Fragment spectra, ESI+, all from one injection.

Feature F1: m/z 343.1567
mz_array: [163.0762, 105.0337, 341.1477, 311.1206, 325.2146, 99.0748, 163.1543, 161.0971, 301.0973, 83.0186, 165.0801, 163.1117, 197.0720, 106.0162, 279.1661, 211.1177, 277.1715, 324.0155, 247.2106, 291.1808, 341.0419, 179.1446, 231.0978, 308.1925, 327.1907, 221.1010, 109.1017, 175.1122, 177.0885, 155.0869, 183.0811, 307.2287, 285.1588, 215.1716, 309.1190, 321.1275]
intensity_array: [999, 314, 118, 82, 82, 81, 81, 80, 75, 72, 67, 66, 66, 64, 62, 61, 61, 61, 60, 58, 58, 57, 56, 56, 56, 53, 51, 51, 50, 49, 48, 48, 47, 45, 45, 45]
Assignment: [M+H]+ of C20H22O5; best candidate, uncertain: Di(propylene glycol) dibenzoate, CC(COCC(C)OC(=O)c1ccccc1)OC(=O)c1ccccc1. A better scan would help confirm this. Retention 4.0 min.
Chance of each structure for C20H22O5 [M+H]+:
- Di(propylene glycol) dibenzoate, CC(COCC(C)OC(=O)c1ccccc1)OC(=O)c1ccccc1: 55%
- 2-(2-benzoyloxypropoxy)propyl benzoate, CC(COC(=O)c1ccccc1)OCC(C)OC(=O)c1ccccc1: 6%
- 3-(3-benzoyloxypropoxy)propyl benzoate, O=C(OCCCOCCCOC(=O)c1ccccc1)c1ccccc1: 5%
- other: 34%
Peak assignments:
- 105.0337 C7H5O+
- 109.1017 C8H13+
- 155.0869 C12H11+
- 161.0971 C11H13O+
- 163.0762 C10H11O2+
- 163.1117 C11H15O+
- 175.1122 C12H15O+
- 179.1446 C12H19O+
- 183.0811 C13H11O+

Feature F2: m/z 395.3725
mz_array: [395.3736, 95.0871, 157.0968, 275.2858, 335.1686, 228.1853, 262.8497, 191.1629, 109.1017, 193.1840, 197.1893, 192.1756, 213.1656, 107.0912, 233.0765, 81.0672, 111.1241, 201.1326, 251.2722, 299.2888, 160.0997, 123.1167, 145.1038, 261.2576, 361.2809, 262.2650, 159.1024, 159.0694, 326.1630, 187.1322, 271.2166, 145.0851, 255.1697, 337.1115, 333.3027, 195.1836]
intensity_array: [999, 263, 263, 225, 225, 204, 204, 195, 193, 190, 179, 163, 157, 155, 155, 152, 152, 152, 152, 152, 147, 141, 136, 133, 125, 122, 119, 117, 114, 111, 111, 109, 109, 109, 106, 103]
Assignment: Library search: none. No confident formula. By mass alone: 109.1017 C8H13+, 95.0871 C7H11+. Retention 9.4 min.

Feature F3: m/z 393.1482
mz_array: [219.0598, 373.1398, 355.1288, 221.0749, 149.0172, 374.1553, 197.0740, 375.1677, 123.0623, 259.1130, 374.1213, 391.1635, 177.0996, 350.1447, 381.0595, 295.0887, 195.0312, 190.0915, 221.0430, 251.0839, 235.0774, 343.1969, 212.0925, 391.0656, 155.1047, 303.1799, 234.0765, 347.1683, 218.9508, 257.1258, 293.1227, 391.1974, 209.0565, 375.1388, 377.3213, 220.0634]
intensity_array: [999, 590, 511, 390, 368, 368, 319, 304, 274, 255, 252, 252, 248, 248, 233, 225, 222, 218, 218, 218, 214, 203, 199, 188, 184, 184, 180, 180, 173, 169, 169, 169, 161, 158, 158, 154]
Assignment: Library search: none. No confident formula. Neutral losses: H2O to 375.1388, HNCO to 350.1447. Retention 2.6 min.

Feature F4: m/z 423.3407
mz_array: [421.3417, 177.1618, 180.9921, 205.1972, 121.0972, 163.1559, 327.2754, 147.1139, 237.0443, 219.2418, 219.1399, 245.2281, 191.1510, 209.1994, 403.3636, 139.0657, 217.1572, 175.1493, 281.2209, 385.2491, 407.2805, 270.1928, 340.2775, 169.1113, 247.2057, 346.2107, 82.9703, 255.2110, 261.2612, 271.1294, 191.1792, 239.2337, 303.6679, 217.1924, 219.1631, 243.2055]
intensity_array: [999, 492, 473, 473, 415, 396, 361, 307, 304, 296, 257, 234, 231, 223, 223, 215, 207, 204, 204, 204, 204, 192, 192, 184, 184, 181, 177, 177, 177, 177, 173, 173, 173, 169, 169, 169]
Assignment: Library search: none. No confident formula. By mass alone: 163.1559 C6H19N4O+. Retention 8.5 min.

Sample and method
Sample origin: Homo sapiens
Mass spectrometer: maXis
Preparation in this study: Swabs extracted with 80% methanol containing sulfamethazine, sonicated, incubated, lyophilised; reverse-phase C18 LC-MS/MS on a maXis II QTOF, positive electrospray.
Clinical group: deceased
Extract: 80% methanol
Treatment: decomposition of donor body outdoors
Material: skin swab
Method: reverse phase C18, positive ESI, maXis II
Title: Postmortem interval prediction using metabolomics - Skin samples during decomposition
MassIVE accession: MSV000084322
